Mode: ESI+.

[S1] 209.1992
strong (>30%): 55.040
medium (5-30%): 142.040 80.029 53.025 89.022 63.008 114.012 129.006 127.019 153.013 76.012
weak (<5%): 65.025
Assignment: Best ion formula, uncertain: C13H25N2+. This scan alone may not settle the call. Some main peaks are unassigned, so the spectrum may be mixed. Retention 1.6 min.

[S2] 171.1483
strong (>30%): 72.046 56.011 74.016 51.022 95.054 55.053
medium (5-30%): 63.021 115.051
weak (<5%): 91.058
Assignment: Likely formula C9H18N2O ([M+H]+, ion C9H19N2O+). Retention 1.6 min.

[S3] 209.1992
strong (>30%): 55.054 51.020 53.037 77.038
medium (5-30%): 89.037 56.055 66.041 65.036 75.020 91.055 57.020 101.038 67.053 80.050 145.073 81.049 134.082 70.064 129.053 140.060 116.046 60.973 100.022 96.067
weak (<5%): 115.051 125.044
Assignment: The ion is C13H25N2+. This scan alone may not settle the call. Retention 1.6 min.
Chance of each structure for C13H24N2 [M+H]+: N,N'-dicyclohexylmethanimidamide, C(=NC1CCCCC1)NC1CCCCC1, p=0.13; none of these, p=0.87
Peaks: m/z 91.055 C7H7+; m/z 89.037 C7H5+; m/z 80.050 C5H6N+; m/z 77.038 C6H5+; m/z 70.064 C4H8N+; m/z 67.053 C5H7+; m/z 55.054 C4H7+; m/z 53.037 C4H5+

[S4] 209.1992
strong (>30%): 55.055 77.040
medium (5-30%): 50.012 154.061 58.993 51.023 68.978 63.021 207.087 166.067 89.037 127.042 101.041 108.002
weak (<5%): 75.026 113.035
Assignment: The ion is C13H25N2+. This scan alone may not settle the call. Retention 1.6 min.
Chance of each structure for C13H24N2 [M+H]+: N,N'-dicyclohexylmethanimidamide, C(=NC1CCCCC1)NC1CCCCC1, p=0.13; none of these, p=0.87
Peaks: m/z 77.040 C6H5+; m/z 55.055 C4H7+; m/z 51.023 C4H3+

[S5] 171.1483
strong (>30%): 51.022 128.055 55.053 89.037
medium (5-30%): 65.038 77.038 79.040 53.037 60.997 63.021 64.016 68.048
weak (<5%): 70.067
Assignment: Best ion formula, uncertain: C9H19N2O+. Retention 1.6 min.
Chance of each structure for C9H18N2O [M+H]+: O-[[(1Z)-cycloocten-1-yl]methylamino]hydroxylamine, NONCC1=CCCCCCC1, p=0.15; none of these, p=0.85
Peaks: m/z 89.037 C7H5+; m/z 77.038 C6H5+; m/z 68.048 C4H6N+; m/z 65.038 C5H5+; m/z 55.053 C4H7+; m/z 51.022 C4H3+

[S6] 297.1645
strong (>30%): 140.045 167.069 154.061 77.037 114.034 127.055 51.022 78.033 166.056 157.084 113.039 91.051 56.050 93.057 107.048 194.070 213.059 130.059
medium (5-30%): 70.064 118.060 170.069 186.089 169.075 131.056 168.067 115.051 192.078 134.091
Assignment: Fragments with one fitting formula: 113.039 C9H5+, 70.064 C4H8N+, 56.050 C3H6N+. Retention 1.6 min.

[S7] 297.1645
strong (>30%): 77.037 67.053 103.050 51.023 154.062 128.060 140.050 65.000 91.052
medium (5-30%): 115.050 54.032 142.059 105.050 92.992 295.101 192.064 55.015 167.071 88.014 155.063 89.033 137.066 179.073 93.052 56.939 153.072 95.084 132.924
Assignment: Fragments with one fitting formula: 142.059 C5H8N3O2+, 54.032 C3H4N+, 51.023 C4H3+. Retention 1.6 min.

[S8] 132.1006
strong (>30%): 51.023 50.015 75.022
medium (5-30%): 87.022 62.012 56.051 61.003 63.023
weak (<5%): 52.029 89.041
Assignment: The ion is C6H14NO2+. This scan alone may not settle the call. Retention 1.6 min.
Peaks: m/z 63.023 C5H3+; m/z 51.023 C4H3+

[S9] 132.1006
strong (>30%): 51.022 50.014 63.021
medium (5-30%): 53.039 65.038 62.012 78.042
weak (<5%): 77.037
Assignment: Best ion formula, uncertain: C6H14NO2+. This scan alone may not settle the call. Retention 1.6 min.
Peaks: m/z 65.038 C5H5+; m/z 63.021 C5H3+; m/z 53.039 C4H5+; m/z 51.022 C4H3+

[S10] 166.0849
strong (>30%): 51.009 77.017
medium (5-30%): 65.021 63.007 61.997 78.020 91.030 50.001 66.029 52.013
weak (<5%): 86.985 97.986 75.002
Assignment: Likely formula C9H11NO2 ([M+H]+, ion C9H12NO2+). Some main peaks are unassigned, so the spectrum may be mixed. Retention 1.7 min.

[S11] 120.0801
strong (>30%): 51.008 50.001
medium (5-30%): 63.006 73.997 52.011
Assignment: The ion is C8H10N+. This scan alone may not settle the call. Some main peaks are unassigned, so the spectrum may be mixed. Retention 1.7 min.

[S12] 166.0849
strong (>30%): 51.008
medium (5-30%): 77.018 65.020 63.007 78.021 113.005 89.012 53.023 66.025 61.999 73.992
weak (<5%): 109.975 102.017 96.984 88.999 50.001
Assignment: The ion is C9H12NO2+. Some main peaks are unassigned, so the spectrum may be mixed. Retention 1.7 min.

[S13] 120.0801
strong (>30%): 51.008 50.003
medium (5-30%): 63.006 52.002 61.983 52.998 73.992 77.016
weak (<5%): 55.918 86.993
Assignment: The ion is C8H10N+. This scan alone may not settle the call. Some main peaks are unassigned, so the spectrum may be mixed. Retention 1.7 min.

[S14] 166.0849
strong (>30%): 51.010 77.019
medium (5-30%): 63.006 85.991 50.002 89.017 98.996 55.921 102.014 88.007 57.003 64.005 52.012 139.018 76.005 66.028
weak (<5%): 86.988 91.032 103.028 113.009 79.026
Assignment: Likely formula C9H11NO2 ([M+H]+, ion C9H12NO2+). Retention 1.7 min.
Chance of each structure for C9H11NO2 [M+H]+: 4-(Dimethylamino)benzoic acid, CN(C)c1ccc(C(=O)O)cc1, p=0.16; Phenylalanine, NC(Cc1ccccc1)C(=O)O, p=0.11; Methyl 2-(methylamino)benzoate, CNc1ccccc1C(=O)OC, p=0.03; none of these, p=0.70
Peaks: m/z 50.002 C3N+

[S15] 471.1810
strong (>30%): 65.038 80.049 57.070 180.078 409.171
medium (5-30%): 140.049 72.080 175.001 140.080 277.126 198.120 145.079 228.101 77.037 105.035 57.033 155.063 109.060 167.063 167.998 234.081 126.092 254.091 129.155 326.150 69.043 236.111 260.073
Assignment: Fragments with one fitting formula: 126.092 C7H12NO+, 72.080 C4H10N+, 69.043 C3H5N2+, 57.070 C4H9+, 57.033 C3H5O+. Retention 1.7 min.

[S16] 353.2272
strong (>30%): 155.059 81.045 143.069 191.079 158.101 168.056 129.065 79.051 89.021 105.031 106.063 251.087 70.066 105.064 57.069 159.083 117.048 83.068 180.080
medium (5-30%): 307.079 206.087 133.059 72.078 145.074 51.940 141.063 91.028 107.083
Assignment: Fragments with one fitting formula: 105.064 C3H9N2O2+, 81.045 C4H5N2+, 70.066 C4H8N+, 57.069 C4H9+. Retention 1.7 min.

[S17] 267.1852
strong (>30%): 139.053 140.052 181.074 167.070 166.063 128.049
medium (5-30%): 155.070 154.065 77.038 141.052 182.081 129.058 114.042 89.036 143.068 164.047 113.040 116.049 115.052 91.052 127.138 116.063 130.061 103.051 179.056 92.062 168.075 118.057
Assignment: Likely calcium adduct ion: CaC14H29NO+. Retention 1.7 min.

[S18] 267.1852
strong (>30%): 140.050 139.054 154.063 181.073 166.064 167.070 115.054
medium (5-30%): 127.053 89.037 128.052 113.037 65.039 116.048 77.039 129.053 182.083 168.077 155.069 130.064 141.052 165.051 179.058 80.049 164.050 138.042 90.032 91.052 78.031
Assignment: Likely calcium adduct ion: CaC14H29NO+. Retention 1.7 min.

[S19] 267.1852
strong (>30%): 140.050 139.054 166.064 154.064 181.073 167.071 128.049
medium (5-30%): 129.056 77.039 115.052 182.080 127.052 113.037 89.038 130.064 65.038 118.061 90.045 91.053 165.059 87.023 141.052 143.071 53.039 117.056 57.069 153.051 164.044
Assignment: Likely calcium adduct ion: CaC14H29NO+. Retention 1.8 min.

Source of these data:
Organism: Antarctic bacteria
Mass spectrometer: Agilent QTOF
Preparation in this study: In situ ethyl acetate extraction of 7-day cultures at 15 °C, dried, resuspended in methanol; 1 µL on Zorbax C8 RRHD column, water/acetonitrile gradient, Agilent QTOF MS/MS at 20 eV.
Medium: IMA
Data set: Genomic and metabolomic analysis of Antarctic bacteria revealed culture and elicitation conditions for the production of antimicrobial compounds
